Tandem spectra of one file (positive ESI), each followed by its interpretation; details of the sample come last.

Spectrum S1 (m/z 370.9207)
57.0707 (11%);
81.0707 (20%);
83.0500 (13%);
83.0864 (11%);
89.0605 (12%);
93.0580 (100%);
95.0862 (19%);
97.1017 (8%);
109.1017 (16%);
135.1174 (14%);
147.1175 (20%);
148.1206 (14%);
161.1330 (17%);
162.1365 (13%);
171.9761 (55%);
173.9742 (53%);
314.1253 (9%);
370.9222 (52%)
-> Fragments with one fitting formula: 161.1330 C12H17+, 147.1175 C11H15+, 135.1174 C10H15+, 109.1017 C8H13+, 97.1017 C7H13+, 95.0862 C7H11+, 89.0605 C4H9O2+, 83.0864 C6H11+, 83.0500 C5H7O+, 81.0707 C6H9+, 57.0707 C4H9+. RT 13.9 min.

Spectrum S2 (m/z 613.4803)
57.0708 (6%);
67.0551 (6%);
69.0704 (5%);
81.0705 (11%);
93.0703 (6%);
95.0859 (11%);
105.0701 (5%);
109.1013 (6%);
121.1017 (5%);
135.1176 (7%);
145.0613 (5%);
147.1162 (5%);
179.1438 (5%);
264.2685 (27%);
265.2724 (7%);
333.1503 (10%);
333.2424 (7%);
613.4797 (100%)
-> Fragments with one fitting formula: 145.0613 C5H9N2O3+, 135.1176 C10H15+, 121.1017 C9H13+, 109.1013 C8H13+, 105.0701 C8H9+, 95.0859 C7H11+, 93.0703 C7H9+, 81.0705 C6H9+, 69.0704 C5H9+, 67.0551 C5H7+. RT 13.9 min.

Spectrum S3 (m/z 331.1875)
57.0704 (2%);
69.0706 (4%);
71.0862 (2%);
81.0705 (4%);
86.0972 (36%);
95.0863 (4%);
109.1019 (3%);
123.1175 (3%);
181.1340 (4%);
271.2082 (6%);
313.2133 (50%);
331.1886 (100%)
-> Fragments with one fitting formula: 123.1175 C9H15+, 109.1019 C8H13+, 95.0863 C7H11+, 86.0972 C5H12N+, 81.0705 C6H9+, 69.0706 C5H9+. RT 13.9 min.

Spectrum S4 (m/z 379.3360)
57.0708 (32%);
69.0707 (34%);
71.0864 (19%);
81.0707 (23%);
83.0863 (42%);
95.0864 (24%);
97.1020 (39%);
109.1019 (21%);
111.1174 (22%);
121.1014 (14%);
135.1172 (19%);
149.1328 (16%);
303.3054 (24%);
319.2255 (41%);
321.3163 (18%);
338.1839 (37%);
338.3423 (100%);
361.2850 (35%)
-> Fragments with one fitting formula: 149.1328 C11H17+, 135.1172 C10H15+, 121.1014 C9H13+, 111.1174 C8H15+, 109.1019 C8H13+, 97.1020 C7H13+, 95.0864 C7H11+, 83.0863 C6H11+, 81.0707 C6H9+, 71.0864 C5H11+, 69.0707 C5H9+. RT 13.9 min.

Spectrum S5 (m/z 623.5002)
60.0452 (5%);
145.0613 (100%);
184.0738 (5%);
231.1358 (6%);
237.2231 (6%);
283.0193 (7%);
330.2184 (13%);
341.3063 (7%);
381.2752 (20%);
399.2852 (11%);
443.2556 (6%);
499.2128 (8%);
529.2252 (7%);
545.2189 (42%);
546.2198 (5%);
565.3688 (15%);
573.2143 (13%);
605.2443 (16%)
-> Ion formula probably C36H67N2O6+. This ion alone may not settle the call. RT 13.9 min.
Fragment ions: 381.2752 C21H37N2O4+ | 341.3063 C21H41O3+ | 237.2231 C16H29O+ | 231.1358 C10H19N2O4+ | 145.0613 C5H9N2O3+ | 60.0452 C2H6NO+

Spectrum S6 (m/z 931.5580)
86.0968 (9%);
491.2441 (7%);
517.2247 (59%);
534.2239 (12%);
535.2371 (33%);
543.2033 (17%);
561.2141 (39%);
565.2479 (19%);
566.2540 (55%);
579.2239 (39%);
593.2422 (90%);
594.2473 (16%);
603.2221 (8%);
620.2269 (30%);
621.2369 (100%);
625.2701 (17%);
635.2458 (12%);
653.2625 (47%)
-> Ion formula probably C56H75N4O8+. RT 13.9 min.
Structure candidates for C56H74N4O8 [M+H]+, most likely first: C=CC1=C(C)C2=NC1=CC1=NC(=C(CC)C1=CO)C=C1N=C3C(=C1C)C(=O)OC(OC)(C(=O)OC)C3=C1NC(=C2)C(C)C1CCC(=O)OCC=C(C)CCCC(C)CCCC(C)CCCC(C)C 0.16 | C=CC1=C(C)C2=NC1=CC1=NC(=C(CC)C1=CO)C=C1N=C(C(C(=O)OC)=C1C)C(C(=O)C(=O)OC)=C1NC(=C2)C(C)C1CCC(=O)OCC=C(C)CCCC(C)CCCC(C)CCCC(C)C 0.13 | none of these 0.71
Fragment ions: 653.2625 C36H37N4O8+ | 621.2369 C35H33N4O7+ | 593.2422 C34H33N4O6+ | 566.2540 C30H36N3O8+ | 565.2479 C33H33N4O5+ | 561.2141 C33H29N4O5+ | 491.2441 C30H35O6+ | 86.0968 C5H12N+

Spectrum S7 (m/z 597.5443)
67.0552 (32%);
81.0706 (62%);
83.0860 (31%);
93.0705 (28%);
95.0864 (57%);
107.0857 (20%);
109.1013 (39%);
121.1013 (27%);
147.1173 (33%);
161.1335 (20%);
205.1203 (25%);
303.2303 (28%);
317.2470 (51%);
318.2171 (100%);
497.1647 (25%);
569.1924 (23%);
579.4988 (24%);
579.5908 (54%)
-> Fragments with one fitting formula: 161.1335 C12H17+, 147.1173 C11H15+, 121.1013 C9H13+, 109.1013 C8H13+, 107.0857 C8H11+, 95.0864 C7H11+, 93.0705 C7H9+, 83.0860 C6H11+, 81.0706 C6H9+. RT 13.9 min.

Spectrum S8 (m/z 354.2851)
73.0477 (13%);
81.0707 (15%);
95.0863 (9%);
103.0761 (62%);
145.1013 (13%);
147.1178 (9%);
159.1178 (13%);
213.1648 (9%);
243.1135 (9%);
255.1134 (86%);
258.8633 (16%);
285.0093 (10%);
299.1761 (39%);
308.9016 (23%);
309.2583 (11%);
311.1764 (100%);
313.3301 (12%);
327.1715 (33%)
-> Ion formula probably C17H40NO6+. The call may need more than this one scan. Some main peaks are unassigned, so the spectrum may be mixed. RT 13.9 min.

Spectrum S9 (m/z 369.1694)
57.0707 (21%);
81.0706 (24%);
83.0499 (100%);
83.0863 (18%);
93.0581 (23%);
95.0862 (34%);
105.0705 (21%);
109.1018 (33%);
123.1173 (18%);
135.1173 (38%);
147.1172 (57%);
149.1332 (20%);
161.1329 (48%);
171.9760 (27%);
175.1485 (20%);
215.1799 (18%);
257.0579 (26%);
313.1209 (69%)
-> Fragments with one fitting formula: 161.1329 C12H17+, 149.1332 C11H17+, 147.1172 C11H15+, 135.1173 C10H15+, 123.1173 C9H15+, 109.1018 C8H13+, 105.0705 C8H9+, 95.0862 C7H11+, 83.0863 C6H11+, 83.0499 C5H7O+, 81.0706 C6H9+, 57.0707 C4H9+. Tentative formulas, best first: C14H29N2O7S+, score 0.09. RT 13.9 min.

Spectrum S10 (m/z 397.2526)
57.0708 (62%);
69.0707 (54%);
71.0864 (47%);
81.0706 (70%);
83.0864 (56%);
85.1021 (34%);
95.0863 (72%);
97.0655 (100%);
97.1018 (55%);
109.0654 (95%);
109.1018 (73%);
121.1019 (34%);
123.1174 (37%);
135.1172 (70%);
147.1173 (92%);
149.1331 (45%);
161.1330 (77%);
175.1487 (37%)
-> Tentative formulas, best first: C29H33O+, score 0.72. If C29H33O+: assigned ions: 175.1487 C13H19+, 161.1330 C12H17+, 149.1331 C11H17+, 147.1173 C11H15+, 135.1172 C10H15+, 123.1174 C9H15+, 121.1019 C9H13+, 109.1018 C8H13+, 109.0654 C7H9O+, 97.1018 C7H13+, 97.0655 C6H9O+, 95.0863 C7H11+, 85.1021 C6H13+, 83.0864 C6H11+, 81.0706 C6H9+, 71.0864 C5H11+, 69.0707 C5H9+, 57.0708 C4H9+. RT 13.9 min.

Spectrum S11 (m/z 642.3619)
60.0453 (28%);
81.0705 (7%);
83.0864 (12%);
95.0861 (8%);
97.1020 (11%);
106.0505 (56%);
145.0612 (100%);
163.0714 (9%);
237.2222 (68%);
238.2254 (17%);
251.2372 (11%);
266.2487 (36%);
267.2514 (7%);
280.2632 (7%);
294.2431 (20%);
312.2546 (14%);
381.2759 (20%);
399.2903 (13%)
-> Fragments with one fitting formula: 145.0612 C5H9N2O3+, 106.0505 C3H8NO3+, 97.1020 C7H13+, 95.0861 C7H11+, 83.0864 C6H11+, 81.0705 C6H9+, 60.0453 C2H6NO+. RT 13.9 min.

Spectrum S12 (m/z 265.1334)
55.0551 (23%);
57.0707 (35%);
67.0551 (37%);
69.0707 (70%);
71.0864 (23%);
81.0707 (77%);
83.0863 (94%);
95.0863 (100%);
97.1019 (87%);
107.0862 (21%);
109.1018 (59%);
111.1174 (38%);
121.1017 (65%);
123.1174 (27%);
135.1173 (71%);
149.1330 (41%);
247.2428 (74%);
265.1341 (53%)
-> Tentative formulas, best first: C17H17N2O+, score 0.76. The first would be C17H16N2O as [M+H]+. If C17H17N2O+: main product ions: 121.1017 C9H13+, 107.0862 C8H11+, 95.0863 C7H11+, 83.0863 C6H11+, 81.0707 C6H9+, 71.0864 C5H11+, 69.0707 C5H9+, 67.0551 C5H7+, 57.0707 C4H9+, 55.0551 C4H7+. RT 13.9 min.

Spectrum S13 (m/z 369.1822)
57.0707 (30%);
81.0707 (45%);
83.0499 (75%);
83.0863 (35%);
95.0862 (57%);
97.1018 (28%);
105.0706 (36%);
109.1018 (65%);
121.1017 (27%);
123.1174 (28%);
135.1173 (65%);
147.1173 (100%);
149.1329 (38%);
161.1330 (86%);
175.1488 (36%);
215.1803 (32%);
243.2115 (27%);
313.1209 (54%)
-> Losses from the precursor: C4H8 to 313.1209. Tentative formulas, best first: C19H30O5P+, score 0.71. The first would be C19H29O5P as [M+H]+. If C19H30O5P+: main product ions: 313.1209 C15H22O5P+, 243.2115 C18H27+, 215.1803 C16H23+, 175.1488 C13H19+, 161.1330 C12H17+, 149.1329 C11H17+, 147.1173 C11H15+, 135.1173 C10H15+, 123.1174 C9H15+, 121.1017 C9H13+, 109.1018 C8H13+, 105.0706 C8H9+, 97.1018 C7H13+, 95.0862 C7H11+, 83.0863 C6H11+, 83.0499 C5H7O+, 81.0707 C6H9+, 57.0707 C4H9+. RT 13.9 min.

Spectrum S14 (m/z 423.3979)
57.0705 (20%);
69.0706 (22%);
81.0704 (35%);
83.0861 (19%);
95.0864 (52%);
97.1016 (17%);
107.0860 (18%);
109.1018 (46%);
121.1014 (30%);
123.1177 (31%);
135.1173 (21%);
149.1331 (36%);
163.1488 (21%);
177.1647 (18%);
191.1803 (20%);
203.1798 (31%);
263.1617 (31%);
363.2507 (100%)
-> Composition C31H51+; not identified further. RT 13.9 min.
Fragment ions: 203.1798 C15H23+ | 191.1803 C14H23+ | 177.1647 C13H21+ | 163.1488 C12H19+ | 149.1331 C11H17+ | 135.1173 C10H15+ | 123.1177 C9H15+ | 121.1014 C9H13+ | 109.1018 C8H13+ | 107.0860 C8H11+ | 97.1016 C7H13+ | 95.0864 C7H11+ | 83.0861 C6H11+ | 81.0704 C6H9+ | 69.0706 C5H9+ | 57.0705 C4H9+

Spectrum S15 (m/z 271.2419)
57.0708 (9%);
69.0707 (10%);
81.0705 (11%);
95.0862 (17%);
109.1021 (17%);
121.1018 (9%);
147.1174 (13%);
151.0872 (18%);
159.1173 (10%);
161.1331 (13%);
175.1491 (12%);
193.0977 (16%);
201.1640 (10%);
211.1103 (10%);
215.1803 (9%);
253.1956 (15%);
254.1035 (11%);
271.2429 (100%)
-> Composition C20H31+; not identified further. RT 13.9 min.
Fragment ions: 271.2429 precursor | 215.1803 C16H23+ (C4H8 lost) | 201.1640 C15H21+ (C5H10 lost) | 175.1491 C13H19+ (C7H12 lost) | 161.1331 C12H17+ (C8H14 lost) | 159.1173 C12H15+ (C8H16 lost) | 147.1174 C11H15+ (C9H16 lost) | 121.1018 C9H13+ (C11H18 lost) | 109.1021 C8H13+ (C12H18 lost) | 95.0862 C7H11+ (C13H20 lost) | 81.0705 C6H9+ (C14H22 lost) | 69.0707 C5H9+ | 57.0708 C4H9+

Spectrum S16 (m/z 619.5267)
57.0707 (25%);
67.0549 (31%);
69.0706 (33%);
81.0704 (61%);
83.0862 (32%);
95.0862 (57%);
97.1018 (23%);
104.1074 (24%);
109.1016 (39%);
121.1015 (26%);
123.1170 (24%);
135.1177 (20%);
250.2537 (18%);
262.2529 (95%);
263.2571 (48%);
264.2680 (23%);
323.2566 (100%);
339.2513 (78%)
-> Fragments with one fitting formula: 135.1177 C10H15+, 123.1170 C9H15+, 121.1015 C9H13+, 109.1016 C8H13+, 104.1074 C5H14NO+, 97.1018 C7H13+, 95.0862 C7H11+, 83.0862 C6H11+, 81.0704 C6H9+, 69.0706 C5H9+, 67.0549 C5H7+, 57.0707 C4H9+. RT 13.9 min.

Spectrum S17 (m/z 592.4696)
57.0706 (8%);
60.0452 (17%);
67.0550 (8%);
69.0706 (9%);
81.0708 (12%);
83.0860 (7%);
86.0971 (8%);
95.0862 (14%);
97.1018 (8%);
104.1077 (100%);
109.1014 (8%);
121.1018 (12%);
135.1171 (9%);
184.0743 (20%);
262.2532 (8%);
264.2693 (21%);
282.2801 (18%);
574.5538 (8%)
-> Likely the lipid LPC O-24:1 (C32H66NO6P, [M+H]+). RT 13.9 min.
Fragment ions: 282.2801 C18H36NO+ | 264.2693 C18H34N+ | 262.2532 C18H32N+ | 184.0743 C5H15NO4P+ | 135.1171 C10H15+ | 121.1018 C9H13+ | 109.1014 C8H13+ | 104.1077 C5H14NO+ | 97.1018 C7H13+ | 95.0862 C7H11+ | 86.0971 C5H12N+ | 83.0860 C6H11+ | 81.0708 C6H9+ | 69.0706 C5H9+ | 67.0550 C5H7+ | 60.0452 C2H6NO+ | 57.0706 C4H9+

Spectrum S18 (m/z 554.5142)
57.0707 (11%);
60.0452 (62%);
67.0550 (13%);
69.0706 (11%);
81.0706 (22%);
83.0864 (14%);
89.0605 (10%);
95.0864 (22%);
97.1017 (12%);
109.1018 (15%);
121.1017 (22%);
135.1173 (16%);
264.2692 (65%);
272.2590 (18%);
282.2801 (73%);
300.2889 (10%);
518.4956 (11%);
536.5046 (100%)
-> Ion C34H68NO4+, likely [M+H]+ of C34H67NO4; structure open. RT 13.9 min.
Fragment ions: 536.5046 C34H66NO3+ (H2O lost) | 518.4956 C34H64NO2+ (2 H2O lost) | 282.2801 C18H36NO+ | 272.2590 C16H34NO2+ | 264.2692 C18H34N+ | 135.1173 C10H15+ | 121.1017 C9H13+ | 109.1018 C8H13+ | 97.1017 C7H13+ | 95.0864 C7H11+ | 83.0864 C6H11+ | 81.0706 C6H9+ | 69.0706 C5H9+ | 67.0550 C5H7+ | 60.0452 C2H6NO+ | 57.0707 C4H9+

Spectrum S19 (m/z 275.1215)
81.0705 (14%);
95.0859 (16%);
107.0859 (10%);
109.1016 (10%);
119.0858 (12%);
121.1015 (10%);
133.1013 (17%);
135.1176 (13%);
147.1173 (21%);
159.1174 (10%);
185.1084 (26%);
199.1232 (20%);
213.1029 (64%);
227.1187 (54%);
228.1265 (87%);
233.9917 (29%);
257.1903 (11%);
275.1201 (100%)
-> Losses from the precursor: CH4S to 227.1187. Fragments with one fitting formula: 159.1174 C12H15+, 147.1173 C11H15+, 135.1176 C10H15+, 133.1013 C10H13+, 121.1015 C9H13+, 119.0858 C9H11+, 109.1016 C8H13+, 107.0859 C8H11+, 95.0859 C7H11+, 81.0705 C6H9+. Tentative formulas, best first: C15H19N2OS+, score 0.45. RT 13.9 min.

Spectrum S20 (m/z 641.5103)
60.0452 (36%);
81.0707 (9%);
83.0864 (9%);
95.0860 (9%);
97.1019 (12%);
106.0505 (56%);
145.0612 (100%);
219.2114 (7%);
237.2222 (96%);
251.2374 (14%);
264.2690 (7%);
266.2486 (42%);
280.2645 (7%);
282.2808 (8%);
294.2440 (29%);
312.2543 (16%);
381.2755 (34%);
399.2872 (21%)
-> Ion C36H69N2O7+, likely [M+H]+ of C36H68N2O7; structure open. Class: Carboxylic acids and derivatives. RT 13.9 min.
Structure candidates for C36H68N2O7 [M+H]+, most likely first: CC(C)CCCCCCCCCCCC(=O)OC(CCCCCCCCCCC(C)C)CC(=O)NCC(=O)NC(CO)C(=O)O 0.10 | Topostin D (D640), CCCCCCCCCCCCCC(CC(=O)NCC(=O)NC(CO)C(=O)O)OC(=O)CCCCCCCCCCCC(C)C 0.08 | none of these 0.82
Fragment ions: 399.2872 C21H39N2O5+ | 381.2755 C21H37N2O4+ | 312.2543 C18H34NO3+ | 294.2440 C18H32NO2+ | 282.2808 C18H36NO+ | 280.2645 C18H34NO+ | 266.2486 C17H32NO+ | 264.2690 C18H34N+ | 251.2374 C17H31O+ | 237.2222 C16H29O+ | 219.2114 C16H27+ | 145.0612 C5H9N2O3+ | 106.0505 C3H8NO3+ | 97.1019 C7H13+ | 95.0860 C7H11+ | 83.0864 C6H11+ | 81.0707 C6H9+ | 60.0452 C2H6NO+

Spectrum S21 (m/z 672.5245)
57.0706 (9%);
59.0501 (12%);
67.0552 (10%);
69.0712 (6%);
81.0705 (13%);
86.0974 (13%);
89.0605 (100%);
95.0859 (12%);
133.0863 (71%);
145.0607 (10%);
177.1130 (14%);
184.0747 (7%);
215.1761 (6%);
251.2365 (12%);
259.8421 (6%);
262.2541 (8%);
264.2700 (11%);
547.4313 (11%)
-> Ion C34H74NO11+, likely [M+NH4]+ of C34H70O11; structure open. RT 13.9 min.
Structure candidates for C34H70O11 [M+NH4]+, most likely first: CCCCCCCCCCCCCCOCCOCCOCCOCCOCCOCCOCCOCCOCCOCCO 0.20 | none of these 0.80
Fragment ions: 264.2700 C18H34N+ | 262.2541 C18H32N+ | 177.1130 C8H17O4+ | 133.0863 C6H13O3+ | 95.0859 C7H11+ | 89.0605 C4H9O2+ | 81.0705 C6H9+ | 69.0712 C5H9+ | 67.0552 C5H7+ | 59.0501 C3H7O+ | 57.0706 C4H9+

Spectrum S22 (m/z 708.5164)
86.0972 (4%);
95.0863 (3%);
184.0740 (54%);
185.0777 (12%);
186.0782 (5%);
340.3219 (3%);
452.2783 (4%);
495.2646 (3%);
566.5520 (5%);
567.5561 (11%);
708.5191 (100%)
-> Fragments with one fitting formula: 95.0863 C7H11+, 86.0972 C5H12N+. RT 13.9 min.

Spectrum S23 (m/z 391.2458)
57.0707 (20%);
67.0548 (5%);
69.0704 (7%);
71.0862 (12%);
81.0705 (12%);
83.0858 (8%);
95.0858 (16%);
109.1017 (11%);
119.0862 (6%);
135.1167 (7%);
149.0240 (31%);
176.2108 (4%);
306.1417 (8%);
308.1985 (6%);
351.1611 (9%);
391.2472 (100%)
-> Ion formula probably C21H36NaO5+. RT 13.9 min.
Fragment ions: 391.2472 precursor | 149.0240 C8H5O3+ | 135.1167 C10H15+ | 119.0862 C9H11+ | 109.1017 C8H13+ | 95.0858 C7H11+ | 83.0858 C6H11+ | 81.0705 C6H9+ | 71.0862 C5H11+ | 69.0704 C5H9+ | 67.0548 C5H7+ | 57.0707 C4H9+

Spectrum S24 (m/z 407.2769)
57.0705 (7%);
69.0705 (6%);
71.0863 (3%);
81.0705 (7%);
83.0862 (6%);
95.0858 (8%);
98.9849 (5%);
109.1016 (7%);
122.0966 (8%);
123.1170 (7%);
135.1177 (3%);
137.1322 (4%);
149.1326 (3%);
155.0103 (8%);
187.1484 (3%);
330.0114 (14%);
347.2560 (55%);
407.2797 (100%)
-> Fragments with one fitting formula: 149.1326 C11H17+, 135.1177 C10H15+, 123.1170 C9H15+, 122.0966 C8H12N+, 109.1016 C8H13+, 95.0858 C7H11+, 83.0862 C6H11+, 81.0705 C6H9+, 71.0863 C5H11+, 69.0705 C5H9+, 57.0705 C4H9+. RT 13.9 min.

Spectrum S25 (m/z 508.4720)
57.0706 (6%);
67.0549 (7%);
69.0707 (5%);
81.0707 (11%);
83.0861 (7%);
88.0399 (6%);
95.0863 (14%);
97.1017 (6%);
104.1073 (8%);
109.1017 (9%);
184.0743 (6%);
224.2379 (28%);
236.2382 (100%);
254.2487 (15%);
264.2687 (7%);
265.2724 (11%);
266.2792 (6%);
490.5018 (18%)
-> Likely the lipid Cer 32:2;O2 (C32H61NO3, [M+H]+). RT 13.9 min.
Fragment ions: 254.2487 C16H32NO+ | 236.2382 C16H30N+ | 224.2379 C15H30N+ | 109.1017 C8H13+ | 104.1073 C5H14NO+ | 97.1017 C7H13+ | 95.0863 C7H11+ | 88.0399 C3H6NO2+ | 83.0861 C6H11+ | 81.0707 C6H9+ | 69.0707 C5H9+ | 67.0549 C5H7+ | 57.0706 C4H9+

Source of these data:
Source given for the study: cereal vinegar sediment (food)
Instrument: Q Exactive HF-X
Preparation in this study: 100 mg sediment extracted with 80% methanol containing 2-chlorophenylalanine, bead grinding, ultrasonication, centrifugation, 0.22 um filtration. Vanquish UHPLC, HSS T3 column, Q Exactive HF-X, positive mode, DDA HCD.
Sample metadata: extract: 80% methanol; material: cereal vinegar sediment; method: positive mode, HSS T3, Q Exactive HF-X
Study: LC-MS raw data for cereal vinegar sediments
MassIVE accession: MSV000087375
